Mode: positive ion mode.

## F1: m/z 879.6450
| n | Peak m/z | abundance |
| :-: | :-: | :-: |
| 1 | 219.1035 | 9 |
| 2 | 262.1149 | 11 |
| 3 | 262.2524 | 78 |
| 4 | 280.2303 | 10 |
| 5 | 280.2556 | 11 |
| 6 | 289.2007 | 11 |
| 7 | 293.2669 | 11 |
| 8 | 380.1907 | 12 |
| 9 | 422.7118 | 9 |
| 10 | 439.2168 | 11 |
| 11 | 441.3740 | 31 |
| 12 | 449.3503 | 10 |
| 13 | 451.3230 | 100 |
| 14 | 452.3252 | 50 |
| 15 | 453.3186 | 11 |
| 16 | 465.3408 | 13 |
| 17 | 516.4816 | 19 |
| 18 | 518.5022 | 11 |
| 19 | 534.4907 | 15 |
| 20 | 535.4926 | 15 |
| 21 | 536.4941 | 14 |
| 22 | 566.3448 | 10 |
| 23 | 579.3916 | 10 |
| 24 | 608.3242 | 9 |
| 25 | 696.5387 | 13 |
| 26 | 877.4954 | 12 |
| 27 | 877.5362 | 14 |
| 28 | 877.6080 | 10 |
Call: Tentative composition C56H88NaO6+. This ion alone may not settle the call. Retention time: 537 s.

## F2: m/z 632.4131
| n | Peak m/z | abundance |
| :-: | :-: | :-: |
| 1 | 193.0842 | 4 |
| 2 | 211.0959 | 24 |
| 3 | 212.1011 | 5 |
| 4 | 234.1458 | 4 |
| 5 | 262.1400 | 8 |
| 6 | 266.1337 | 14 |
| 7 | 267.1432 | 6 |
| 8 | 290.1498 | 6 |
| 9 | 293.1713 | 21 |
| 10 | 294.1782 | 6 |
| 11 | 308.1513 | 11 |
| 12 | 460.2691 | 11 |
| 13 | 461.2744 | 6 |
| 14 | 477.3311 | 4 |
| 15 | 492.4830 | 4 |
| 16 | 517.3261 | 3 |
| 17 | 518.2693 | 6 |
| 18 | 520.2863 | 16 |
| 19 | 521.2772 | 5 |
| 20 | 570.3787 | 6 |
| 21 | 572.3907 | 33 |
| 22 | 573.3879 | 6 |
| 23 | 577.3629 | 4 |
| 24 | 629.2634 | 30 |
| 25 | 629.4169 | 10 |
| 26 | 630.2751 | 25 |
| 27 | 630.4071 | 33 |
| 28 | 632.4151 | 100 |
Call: Mass differences fit C2H4O2 to 572.3907. Tentative composition C36H58NO8+. A better scan would help confirm this. Retention time: 540 s.

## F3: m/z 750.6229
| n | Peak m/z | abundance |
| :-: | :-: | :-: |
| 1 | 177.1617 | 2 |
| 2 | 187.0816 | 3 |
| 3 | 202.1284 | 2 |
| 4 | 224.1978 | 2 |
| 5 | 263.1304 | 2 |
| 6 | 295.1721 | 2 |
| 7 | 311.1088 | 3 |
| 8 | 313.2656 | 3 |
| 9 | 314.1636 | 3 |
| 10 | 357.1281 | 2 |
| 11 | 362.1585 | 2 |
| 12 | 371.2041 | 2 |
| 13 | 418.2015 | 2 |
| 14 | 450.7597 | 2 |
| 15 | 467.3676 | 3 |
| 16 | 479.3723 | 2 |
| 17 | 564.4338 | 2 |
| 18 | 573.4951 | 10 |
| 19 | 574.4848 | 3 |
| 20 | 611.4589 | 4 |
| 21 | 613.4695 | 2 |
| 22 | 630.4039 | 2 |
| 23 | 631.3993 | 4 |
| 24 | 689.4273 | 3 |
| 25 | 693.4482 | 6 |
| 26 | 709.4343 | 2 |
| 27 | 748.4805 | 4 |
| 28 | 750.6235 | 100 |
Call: Tentative composition C45H84NO7+. A better scan would help confirm this. Retention time: 545 s.

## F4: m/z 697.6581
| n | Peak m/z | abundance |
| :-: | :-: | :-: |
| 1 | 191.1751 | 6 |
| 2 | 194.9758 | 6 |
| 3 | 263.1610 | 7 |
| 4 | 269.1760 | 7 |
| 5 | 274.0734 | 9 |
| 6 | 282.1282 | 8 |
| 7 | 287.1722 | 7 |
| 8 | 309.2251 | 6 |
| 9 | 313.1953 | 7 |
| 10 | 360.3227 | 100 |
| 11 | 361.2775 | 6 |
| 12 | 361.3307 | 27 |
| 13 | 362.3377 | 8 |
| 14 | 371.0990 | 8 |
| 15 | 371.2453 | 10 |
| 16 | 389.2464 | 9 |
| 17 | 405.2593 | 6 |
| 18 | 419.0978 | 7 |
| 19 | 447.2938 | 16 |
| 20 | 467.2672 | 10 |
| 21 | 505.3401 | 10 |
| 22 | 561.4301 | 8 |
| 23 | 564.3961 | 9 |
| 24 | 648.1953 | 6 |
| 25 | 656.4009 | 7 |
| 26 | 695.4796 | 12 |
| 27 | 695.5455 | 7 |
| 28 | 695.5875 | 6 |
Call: Ion formula C44H86N2NaO2+; adduct and structure open. A better scan would help confirm this. Estimated probability 0.96. Retention time: 547 s.

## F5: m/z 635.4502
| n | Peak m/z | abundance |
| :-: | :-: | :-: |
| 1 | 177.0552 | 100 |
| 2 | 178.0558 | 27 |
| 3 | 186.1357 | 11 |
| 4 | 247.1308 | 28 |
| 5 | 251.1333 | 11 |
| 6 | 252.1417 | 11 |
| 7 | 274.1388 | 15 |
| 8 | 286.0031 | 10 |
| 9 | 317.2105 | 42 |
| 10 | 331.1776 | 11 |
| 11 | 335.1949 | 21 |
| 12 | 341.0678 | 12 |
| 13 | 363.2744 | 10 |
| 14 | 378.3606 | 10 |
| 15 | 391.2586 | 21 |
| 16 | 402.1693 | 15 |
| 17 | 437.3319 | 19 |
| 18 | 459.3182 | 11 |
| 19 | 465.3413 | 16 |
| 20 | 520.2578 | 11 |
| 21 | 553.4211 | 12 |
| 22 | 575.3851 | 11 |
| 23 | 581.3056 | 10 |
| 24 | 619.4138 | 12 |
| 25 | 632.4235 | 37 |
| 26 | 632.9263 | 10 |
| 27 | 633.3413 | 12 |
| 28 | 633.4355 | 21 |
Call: Tentative composition C37H63O8+. A better scan would help confirm this. Retention time: 566 s.

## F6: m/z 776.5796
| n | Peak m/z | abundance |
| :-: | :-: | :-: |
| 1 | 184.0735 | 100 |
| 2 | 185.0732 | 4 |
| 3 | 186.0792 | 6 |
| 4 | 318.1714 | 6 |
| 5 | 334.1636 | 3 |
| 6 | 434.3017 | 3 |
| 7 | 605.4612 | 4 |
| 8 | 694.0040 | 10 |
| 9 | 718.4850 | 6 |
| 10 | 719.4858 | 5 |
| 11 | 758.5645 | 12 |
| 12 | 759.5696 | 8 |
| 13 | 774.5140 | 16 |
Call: Likely formula C42H82NO9P ([M+H]+, ion C42H83NO9P+). Estimated probability 0.78. Retention time: 574 s.

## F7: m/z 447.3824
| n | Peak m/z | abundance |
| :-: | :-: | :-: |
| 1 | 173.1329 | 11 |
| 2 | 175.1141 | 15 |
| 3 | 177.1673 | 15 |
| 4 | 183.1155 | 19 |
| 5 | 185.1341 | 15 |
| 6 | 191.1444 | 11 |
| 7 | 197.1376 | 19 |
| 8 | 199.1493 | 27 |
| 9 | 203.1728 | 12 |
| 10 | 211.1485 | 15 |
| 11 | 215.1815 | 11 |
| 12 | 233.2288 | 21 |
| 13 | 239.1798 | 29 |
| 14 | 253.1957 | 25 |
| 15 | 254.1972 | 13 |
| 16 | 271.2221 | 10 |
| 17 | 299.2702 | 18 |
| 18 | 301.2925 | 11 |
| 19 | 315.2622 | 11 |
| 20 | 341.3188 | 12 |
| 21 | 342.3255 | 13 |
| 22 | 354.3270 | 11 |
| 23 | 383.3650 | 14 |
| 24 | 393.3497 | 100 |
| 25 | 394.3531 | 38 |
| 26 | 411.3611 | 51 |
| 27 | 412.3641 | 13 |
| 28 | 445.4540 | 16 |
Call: Mass differences fit 2 H2O to 411.3611, 3 H2O to 393.3497, CH2O2 + H2O to 383.3650. Fragment formulas: 411.3611 C29H47O+, 393.3497 C29H45+. Likely formula C29H50O3 ([M+H]+, ion C29H51O3+). Retention time: 577 s.

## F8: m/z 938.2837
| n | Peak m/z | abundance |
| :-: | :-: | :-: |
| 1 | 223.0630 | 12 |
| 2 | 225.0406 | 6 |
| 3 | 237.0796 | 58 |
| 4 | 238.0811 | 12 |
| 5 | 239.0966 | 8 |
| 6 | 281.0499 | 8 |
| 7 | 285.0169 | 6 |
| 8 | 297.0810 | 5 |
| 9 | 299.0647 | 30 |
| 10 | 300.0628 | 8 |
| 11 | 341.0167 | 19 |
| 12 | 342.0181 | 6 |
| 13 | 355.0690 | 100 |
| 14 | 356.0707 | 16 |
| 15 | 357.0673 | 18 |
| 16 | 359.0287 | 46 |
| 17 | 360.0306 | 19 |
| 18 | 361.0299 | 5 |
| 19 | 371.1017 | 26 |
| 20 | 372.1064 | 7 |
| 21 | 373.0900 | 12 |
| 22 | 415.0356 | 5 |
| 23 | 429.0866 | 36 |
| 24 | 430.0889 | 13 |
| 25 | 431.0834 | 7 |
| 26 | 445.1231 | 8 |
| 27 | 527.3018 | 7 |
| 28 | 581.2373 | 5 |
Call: Reads as siloxane background ion. Estimated probability 0.95. Retention time: 585 s.

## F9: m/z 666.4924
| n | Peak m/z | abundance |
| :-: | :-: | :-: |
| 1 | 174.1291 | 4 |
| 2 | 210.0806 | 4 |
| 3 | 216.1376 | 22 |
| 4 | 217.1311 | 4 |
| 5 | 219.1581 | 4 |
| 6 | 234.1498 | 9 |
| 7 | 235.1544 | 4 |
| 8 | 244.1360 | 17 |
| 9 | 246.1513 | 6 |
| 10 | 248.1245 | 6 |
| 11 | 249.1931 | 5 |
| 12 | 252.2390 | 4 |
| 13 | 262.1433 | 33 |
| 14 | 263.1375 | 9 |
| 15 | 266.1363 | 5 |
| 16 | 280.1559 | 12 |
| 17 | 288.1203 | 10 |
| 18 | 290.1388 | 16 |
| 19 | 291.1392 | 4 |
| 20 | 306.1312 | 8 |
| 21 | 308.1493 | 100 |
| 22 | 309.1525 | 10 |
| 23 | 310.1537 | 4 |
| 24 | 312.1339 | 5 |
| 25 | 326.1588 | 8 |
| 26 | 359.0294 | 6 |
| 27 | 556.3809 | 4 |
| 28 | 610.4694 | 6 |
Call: Tentative composition C38H68NO8+. This ion alone may not settle the call. Estimated probability 0.74. Retention time: 585 s.

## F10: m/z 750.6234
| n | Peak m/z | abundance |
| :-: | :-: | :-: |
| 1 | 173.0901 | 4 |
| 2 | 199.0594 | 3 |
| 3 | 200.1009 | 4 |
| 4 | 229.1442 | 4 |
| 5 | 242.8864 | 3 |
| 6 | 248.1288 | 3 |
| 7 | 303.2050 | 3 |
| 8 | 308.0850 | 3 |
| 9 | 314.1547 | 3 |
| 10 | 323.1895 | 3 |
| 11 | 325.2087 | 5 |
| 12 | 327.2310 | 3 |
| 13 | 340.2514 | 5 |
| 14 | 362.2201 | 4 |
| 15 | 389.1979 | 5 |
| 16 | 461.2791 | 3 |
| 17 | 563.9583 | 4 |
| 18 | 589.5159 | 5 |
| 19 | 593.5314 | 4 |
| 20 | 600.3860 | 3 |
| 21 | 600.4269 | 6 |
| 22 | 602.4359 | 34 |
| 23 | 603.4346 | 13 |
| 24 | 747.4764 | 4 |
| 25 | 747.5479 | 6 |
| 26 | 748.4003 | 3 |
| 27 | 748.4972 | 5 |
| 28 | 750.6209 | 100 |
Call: Tentative composition C45H84NO7+. A better scan would help confirm this. Retention time: 587 s.

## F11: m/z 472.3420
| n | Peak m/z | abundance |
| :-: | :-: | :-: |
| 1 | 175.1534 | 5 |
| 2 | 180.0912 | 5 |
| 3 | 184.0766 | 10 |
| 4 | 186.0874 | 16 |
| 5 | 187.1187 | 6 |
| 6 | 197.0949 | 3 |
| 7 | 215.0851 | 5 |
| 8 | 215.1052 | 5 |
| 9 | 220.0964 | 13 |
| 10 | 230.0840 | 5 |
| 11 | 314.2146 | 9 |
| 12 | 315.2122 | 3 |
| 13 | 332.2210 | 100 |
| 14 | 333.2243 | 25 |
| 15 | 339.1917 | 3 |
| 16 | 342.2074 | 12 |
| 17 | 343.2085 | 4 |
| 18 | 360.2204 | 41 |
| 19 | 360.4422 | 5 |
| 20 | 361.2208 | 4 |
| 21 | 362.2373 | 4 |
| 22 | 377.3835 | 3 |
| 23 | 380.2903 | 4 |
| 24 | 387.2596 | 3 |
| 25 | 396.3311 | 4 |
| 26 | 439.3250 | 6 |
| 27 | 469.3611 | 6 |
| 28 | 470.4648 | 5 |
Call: Assigned ions: 332.2210 C20H30NO3+, 220.0964 C12H14NO3+. Tentative composition C29H46NO4+. Estimated probability 0.76. Retention time: 594 s.

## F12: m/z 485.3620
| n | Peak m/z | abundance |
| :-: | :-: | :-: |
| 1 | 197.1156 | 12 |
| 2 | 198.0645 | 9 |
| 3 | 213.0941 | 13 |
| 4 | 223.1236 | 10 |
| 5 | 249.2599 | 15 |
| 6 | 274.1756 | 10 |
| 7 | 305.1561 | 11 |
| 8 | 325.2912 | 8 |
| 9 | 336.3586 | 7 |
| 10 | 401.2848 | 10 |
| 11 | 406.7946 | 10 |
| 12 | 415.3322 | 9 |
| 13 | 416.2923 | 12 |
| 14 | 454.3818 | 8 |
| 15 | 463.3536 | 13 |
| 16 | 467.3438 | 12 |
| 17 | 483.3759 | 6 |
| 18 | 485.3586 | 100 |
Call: Tentative composition C29H50NaO4+. This ion alone may not settle the call. Retention time: 595 s.

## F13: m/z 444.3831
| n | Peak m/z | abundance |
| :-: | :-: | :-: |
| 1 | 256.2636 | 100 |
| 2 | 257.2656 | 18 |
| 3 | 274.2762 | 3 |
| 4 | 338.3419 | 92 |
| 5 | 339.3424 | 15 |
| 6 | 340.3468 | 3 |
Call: Tentative formulas, best first: C29H50NO2+ (45% of fragment height). If right, neutral C29H49NO2, [M+H]+. If C29H50NO2+: fragments: 338.3419 C22H44NO+, 256.2636 C16H34NO+. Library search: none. Retention time: 596 s.

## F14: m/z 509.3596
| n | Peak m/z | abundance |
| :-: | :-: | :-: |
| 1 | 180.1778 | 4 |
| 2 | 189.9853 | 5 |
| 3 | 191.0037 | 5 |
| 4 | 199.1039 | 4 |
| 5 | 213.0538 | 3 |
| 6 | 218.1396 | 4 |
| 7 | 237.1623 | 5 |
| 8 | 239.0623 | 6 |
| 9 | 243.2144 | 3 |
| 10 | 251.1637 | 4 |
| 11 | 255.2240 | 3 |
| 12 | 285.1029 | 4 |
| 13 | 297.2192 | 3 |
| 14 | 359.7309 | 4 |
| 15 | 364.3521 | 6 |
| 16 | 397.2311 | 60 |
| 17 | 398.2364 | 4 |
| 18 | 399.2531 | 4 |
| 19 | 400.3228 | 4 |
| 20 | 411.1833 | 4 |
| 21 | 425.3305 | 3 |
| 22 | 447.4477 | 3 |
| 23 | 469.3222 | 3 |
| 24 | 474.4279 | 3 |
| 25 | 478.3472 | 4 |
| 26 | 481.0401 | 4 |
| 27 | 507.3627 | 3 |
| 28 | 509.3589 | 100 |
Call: Tentative composition C31H50NaO4+. This ion alone may not settle the call. Retention time: 598 s.

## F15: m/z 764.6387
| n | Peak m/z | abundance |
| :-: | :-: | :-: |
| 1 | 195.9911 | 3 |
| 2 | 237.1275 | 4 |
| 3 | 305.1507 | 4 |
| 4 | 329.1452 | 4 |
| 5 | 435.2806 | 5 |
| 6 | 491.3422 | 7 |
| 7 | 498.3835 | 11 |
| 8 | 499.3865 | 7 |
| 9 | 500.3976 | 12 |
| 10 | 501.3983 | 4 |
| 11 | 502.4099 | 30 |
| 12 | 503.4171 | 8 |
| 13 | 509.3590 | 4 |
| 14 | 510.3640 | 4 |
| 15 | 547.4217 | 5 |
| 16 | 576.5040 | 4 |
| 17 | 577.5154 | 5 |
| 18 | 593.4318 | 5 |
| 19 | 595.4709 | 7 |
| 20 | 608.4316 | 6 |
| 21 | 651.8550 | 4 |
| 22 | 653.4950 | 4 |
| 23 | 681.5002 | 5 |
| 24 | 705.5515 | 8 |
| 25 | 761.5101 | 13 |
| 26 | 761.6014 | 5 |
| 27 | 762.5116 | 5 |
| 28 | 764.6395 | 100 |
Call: Assigned ions: 502.4099 C28H56NO6+, 237.1275 C17H17O+. Tentative composition C46H86NO7+. Retention time: 599 s.

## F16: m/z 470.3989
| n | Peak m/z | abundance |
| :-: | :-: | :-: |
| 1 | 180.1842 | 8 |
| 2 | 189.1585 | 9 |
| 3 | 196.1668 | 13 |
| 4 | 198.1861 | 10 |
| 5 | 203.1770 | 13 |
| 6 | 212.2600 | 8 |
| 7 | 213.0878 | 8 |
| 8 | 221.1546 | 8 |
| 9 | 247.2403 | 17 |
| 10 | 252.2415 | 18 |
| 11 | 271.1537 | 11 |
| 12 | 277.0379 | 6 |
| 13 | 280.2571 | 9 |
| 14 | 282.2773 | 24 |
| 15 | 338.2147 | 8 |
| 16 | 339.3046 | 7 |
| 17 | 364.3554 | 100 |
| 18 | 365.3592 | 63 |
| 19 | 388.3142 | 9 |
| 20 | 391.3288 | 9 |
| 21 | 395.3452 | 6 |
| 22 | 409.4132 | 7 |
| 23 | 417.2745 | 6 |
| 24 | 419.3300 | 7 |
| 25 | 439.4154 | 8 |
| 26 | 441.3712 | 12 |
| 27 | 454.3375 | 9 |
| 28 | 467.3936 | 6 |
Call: Fragments: 441.3712 C30H49O2+, 364.3554 C24H46NO+, 339.3046 C25H39+. Tentative composition C31H52NO2+. Retention time: 600 s.

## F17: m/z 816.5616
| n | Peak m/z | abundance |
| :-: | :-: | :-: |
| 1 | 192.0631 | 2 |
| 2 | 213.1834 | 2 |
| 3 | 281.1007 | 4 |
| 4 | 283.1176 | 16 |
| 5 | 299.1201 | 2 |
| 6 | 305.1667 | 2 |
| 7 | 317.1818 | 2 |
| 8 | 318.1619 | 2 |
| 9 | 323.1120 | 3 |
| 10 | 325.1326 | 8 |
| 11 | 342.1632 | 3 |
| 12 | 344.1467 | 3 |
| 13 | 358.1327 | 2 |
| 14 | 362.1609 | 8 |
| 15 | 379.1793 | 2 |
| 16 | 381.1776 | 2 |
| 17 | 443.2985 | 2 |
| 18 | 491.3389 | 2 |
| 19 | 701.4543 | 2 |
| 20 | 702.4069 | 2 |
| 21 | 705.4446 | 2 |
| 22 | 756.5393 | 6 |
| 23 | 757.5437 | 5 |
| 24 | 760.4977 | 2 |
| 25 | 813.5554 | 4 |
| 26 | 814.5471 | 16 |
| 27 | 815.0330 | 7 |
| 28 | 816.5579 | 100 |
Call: Mass differences fit C4H8 to 760.4977, C2H4O2 to 756.5393. No confident formula. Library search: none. Retention time: 606 s.

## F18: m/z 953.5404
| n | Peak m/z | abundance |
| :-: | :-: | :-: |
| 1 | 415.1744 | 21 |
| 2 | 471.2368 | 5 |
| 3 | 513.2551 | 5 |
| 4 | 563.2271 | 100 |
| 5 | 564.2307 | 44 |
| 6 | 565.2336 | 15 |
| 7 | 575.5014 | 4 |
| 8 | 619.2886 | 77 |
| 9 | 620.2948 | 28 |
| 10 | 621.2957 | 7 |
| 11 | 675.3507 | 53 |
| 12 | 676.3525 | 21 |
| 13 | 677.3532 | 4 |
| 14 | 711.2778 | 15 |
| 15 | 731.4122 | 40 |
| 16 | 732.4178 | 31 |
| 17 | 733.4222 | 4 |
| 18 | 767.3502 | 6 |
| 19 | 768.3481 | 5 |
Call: Tentative composition C56H74N4NaO8+. This ion alone may not settle the call. Estimated probability 0.60. Retention time: 607 s.

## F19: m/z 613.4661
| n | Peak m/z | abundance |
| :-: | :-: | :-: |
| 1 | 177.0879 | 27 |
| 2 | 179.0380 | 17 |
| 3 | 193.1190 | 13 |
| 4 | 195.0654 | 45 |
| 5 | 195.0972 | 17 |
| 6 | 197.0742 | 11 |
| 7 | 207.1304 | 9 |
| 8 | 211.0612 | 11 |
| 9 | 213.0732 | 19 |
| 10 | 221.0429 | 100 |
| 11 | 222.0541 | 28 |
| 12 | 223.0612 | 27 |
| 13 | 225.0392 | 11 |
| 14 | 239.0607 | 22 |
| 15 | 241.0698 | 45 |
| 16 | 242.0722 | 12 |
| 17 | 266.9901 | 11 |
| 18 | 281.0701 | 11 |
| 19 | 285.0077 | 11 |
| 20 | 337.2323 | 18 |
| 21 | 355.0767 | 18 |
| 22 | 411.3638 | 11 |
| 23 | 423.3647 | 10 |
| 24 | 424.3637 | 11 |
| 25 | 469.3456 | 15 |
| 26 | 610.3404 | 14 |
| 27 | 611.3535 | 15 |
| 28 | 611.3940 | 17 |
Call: Tentative composition C35H65O8+. This ion alone may not settle the call. Retention time: 611 s.

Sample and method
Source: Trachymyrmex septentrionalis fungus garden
MS platform: maXis
Sample: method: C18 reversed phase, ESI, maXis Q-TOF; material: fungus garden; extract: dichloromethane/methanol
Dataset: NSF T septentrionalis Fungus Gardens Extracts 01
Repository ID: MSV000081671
